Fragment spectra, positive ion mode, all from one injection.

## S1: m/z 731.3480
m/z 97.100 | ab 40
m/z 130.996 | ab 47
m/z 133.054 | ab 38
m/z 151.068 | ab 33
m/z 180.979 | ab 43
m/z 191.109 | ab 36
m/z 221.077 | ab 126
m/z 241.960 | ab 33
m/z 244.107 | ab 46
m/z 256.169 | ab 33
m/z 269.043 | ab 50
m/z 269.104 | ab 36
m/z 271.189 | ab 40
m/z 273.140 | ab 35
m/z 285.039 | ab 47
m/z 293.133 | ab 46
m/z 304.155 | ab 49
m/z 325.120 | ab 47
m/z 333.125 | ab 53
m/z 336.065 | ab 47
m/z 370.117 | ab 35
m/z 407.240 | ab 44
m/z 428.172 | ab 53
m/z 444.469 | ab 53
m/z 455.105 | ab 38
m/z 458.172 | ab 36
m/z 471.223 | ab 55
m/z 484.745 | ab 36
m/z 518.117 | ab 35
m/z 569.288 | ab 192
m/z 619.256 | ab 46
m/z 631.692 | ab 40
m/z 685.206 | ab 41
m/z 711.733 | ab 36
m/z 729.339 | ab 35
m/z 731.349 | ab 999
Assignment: Precursor loses C12H20O10 to 407.240. No confident formula. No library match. It comes off at 257 s.

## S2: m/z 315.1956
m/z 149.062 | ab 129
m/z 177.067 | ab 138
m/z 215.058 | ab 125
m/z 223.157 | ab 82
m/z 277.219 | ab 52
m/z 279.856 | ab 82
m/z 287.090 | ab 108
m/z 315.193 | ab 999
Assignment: Best ion formula, uncertain: C18H28NaO3+. Another ion of the same compound would help confirm this. It comes off at 425 s.

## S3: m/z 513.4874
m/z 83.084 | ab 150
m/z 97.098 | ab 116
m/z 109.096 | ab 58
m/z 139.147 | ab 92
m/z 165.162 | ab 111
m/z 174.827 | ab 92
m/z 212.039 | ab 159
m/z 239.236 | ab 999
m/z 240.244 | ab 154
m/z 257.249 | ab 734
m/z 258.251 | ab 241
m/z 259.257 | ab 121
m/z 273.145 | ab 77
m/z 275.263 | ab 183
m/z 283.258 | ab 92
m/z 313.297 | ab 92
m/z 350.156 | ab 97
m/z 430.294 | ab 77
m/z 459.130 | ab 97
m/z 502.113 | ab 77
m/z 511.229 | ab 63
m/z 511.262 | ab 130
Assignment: Best ion formula, uncertain: C32H65O4+. It comes off at 608 s.

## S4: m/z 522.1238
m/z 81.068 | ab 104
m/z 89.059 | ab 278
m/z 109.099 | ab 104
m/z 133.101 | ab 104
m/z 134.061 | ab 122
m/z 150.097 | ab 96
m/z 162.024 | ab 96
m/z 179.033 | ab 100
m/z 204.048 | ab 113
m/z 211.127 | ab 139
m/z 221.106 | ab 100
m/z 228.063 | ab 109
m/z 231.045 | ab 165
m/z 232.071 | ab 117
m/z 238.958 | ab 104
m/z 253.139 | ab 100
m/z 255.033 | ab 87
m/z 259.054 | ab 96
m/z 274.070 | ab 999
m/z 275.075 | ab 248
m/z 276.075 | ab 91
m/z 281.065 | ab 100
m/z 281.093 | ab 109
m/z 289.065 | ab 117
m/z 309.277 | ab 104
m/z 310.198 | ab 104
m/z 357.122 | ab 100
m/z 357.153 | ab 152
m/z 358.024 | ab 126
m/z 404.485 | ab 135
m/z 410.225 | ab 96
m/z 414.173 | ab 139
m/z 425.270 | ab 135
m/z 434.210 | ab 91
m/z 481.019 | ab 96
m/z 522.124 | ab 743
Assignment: Tentative formulas, best first: C15H30N3O13P2+, score 0.21. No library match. It comes off at 225 s.

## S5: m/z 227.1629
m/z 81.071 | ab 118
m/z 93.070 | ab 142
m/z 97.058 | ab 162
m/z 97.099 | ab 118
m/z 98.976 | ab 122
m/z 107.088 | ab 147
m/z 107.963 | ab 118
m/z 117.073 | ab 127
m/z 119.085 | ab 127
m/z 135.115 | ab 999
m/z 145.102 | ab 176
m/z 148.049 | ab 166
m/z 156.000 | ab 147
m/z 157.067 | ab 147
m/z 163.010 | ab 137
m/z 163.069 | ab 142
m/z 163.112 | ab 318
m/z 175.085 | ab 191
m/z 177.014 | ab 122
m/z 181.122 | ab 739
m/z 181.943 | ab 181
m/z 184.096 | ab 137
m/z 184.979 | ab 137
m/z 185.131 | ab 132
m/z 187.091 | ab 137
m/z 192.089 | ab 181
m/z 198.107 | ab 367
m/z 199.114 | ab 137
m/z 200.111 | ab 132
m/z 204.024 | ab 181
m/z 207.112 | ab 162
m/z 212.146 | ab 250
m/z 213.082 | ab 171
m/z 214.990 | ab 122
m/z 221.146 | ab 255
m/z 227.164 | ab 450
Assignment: Composition C13H23O3+; not identified further. A better scan would help confirm this. Much of the strong signal is not assigned to this ion. It comes off at 473 s.

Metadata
Organism: Citrus sinensis
Mass spectrometer: maXis 4G
Run details: extract: ethanol (100%); material: leaf
Data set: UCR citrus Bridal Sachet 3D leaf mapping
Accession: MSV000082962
